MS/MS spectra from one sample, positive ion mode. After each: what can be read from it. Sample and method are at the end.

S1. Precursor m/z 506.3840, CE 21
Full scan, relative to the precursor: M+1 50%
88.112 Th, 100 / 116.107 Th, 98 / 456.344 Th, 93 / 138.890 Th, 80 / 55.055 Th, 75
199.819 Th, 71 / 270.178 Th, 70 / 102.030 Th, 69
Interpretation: Ion formula probably C30H52NO5+. RT 9.9 min.

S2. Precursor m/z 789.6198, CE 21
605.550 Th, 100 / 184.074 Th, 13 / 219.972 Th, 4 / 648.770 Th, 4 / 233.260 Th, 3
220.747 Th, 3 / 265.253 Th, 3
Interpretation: Likely the lipid PC 36:1 (C44H86NO8P, [M+H]+). The selected precursor is its M+1 isotope peak. Estimated probability 0.74. RT 9.9 min.

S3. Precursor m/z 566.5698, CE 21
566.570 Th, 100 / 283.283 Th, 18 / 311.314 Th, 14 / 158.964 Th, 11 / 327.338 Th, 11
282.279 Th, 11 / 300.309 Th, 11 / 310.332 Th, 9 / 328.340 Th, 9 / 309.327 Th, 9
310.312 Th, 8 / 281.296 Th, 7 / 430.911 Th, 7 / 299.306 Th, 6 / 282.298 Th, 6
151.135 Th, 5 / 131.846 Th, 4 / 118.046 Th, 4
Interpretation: Composition C36H73N2O2+; not identified further. The selected precursor is its M+1 isotope peak. The spectrum may be mixed. RT 9.9 min.

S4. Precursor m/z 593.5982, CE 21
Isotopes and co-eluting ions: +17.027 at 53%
593.598 Th, 100 <precursor> / 327.336 Th, 38 <C20H43N2O+> / 310.310 Th, 37 <C20H40NO+> / 309.325 Th, 25 <C20H41N2+> / 184.075 Th, 5
443.488 Th, 5 / 168.901 Th, 5 / 575.904 Th, 5 / 132.051 Th, 5 / 397.971 Th, 5
106.077 Th, 5 <C8H10+•> / 159.946 Th, 5 / 180.884 Th, 5 / 180.832 Th, 5
Interpretation: Tentatively CCCCCCCCCCCCCCCCCC(=O)NCCNC(=O)CCCCCCCCCCCCCCCCC or a related isomer (C38H76N2O2, [M+H]+). Class: Fatty Acyls. Estimated probability 0.51. RT 9.9 min.
Possible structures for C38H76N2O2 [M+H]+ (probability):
- CCCCCCCCCCCCCCCCCC(=O)NCCNC(=O)CCCCCCCCCCCCCCCCC, p=0.39
- something else, p=0.61

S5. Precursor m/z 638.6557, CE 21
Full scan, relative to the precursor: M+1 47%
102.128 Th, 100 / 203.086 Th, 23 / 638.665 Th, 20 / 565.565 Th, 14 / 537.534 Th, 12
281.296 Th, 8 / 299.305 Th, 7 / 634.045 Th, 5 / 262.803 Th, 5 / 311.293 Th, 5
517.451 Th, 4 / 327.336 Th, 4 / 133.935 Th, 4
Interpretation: Formula candidates: C40H84N3O2+, score 0.52. If C40H84N3O2+: fragment formulas: 537.534 C34H69N2O2+, 299.305 C18H39N2O+, 281.296 C18H37N2+, 102.128 C6H16N+. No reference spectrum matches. RT 10.0 min.

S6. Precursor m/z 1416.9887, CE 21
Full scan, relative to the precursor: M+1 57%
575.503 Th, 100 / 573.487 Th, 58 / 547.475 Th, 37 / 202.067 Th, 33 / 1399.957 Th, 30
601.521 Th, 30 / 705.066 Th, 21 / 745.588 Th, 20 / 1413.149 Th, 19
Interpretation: Ion formula probably C77H144NO17P2+. Some main peaks are unassigned, so the spectrum may be mixed. RT 10.0 min.

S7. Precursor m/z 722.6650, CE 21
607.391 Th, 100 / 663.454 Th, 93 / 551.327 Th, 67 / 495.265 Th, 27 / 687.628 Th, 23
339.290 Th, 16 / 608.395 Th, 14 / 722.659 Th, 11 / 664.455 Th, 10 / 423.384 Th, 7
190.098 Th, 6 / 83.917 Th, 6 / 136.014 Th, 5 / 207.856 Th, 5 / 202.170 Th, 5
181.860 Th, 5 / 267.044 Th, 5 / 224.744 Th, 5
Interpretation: Ion formula probably C45H88NO5+. The spectrum may be mixed. RT 10.0 min.

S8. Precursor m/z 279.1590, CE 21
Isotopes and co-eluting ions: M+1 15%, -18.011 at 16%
149.023 Th, 100 <C8H5O3+ (C8H18O lost)> / 167.034 Th, 37 <C8H7O4+ (C8H16 lost)> / 71.086 Th, 9 <C5H11+> / 279.159 Th, 6 <precursor> / 57.070 Th, 6 <C4H9+>
Interpretation: Tentatively MEHP, CCCCC(CC)COC(=O)c1ccccc1C(=O)O (C16H22O4, [M+H]+). Class: Benzene and substituted derivatives. Estimated probability 0.67. RT 10.0 min.
Possible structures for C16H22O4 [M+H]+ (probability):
- MEHP, CCCCC(CC)COC(=O)c1ccccc1C(=O)O, p=0.67
- Octyl hydrogen phthalate, CCCCCCCCOC(=O)c1ccccc1C(=O)O, p=0.04
- something else, p=0.29

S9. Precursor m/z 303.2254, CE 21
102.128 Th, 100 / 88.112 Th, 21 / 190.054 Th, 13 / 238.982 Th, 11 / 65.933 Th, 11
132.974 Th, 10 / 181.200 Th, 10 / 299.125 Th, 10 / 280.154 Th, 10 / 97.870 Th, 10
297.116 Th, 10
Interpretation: No confident formula. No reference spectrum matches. RT 10.0 min.

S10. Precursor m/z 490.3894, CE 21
100.112 Th, 100 <C6H14N+> / 65.934 Th, 25 / 362.072 Th, 25 / 75.017 Th, 24 / 72.002 Th, 22
Interpretation: Ion formula probably C30H52NO4+. Estimated probability 0.83. RT 10.0 min.

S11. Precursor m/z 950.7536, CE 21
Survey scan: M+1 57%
950.754 Th, 100 <precursor> / 184.073 Th, 94 <C5H15NO4P+> / 232.216 Th, 5 / 619.359 Th, 5 / 199.916 Th, 5
575.830 Th, 4 / 660.383 Th, 4 / 155.883 Th, 4
Interpretation: Tentatively the lipid PC 48:4 (C56H104NO8P, [M+H]+). This scan alone may not settle the call. Estimated probability 0.70. RT 10.1 min.

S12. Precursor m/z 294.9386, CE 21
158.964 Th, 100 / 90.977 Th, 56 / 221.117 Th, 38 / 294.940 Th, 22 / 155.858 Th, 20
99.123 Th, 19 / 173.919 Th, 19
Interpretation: Likely salt cluster ion: C4O4F6Na3+. Estimated probability 0.95. RT 10.1 min.

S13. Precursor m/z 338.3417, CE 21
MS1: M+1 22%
338.342 Th, 100 <precursor> / 256.263 Th, 7 <C16H34NO+ (C6H10 lost)> / 321.315 Th, 1 <C22H41O+ (NH3 lost)> / 303.305 Th, 1 <C22H39+ (H2O + NH3 lost)> / 97.101 Th, 1 <C7H13+>
163.149 Th, 1
Interpretation: Ion C22H44NO+, likely [M+H]+ of C22H43NO; structure open. Estimated probability 0.88. RT 10.1 min.

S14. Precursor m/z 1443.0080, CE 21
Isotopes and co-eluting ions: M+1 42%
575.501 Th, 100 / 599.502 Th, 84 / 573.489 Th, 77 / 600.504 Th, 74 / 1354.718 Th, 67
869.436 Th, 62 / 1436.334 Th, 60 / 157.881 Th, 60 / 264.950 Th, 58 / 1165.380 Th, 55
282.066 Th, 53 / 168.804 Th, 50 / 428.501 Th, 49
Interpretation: Ion formula probably C79H146NO17P2+. This scan alone may not settle the call. Some main peaks are unassigned, so the spectrum may be mixed. RT 10.1 min.

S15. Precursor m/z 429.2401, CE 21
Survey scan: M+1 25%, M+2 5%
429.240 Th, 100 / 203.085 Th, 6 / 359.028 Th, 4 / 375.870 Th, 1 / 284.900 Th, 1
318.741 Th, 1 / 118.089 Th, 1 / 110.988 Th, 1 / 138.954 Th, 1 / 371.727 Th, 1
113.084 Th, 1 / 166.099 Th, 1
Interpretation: Reads as siloxane background ion. This scan alone may not settle the call. Estimated probability 0.93. RT 10.1 min.

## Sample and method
Sample origin: Homo sapiens; human cytomegalovirus
Mass spectrometer: Thermo Orbitrap Exploris 240
Treatment: HCMV infection with vehicle (water)
Strain: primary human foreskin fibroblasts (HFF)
Material: cultured primary fibroblast cells
Method: positive mode, reversed phase C18
Time: 72 hours post infection
This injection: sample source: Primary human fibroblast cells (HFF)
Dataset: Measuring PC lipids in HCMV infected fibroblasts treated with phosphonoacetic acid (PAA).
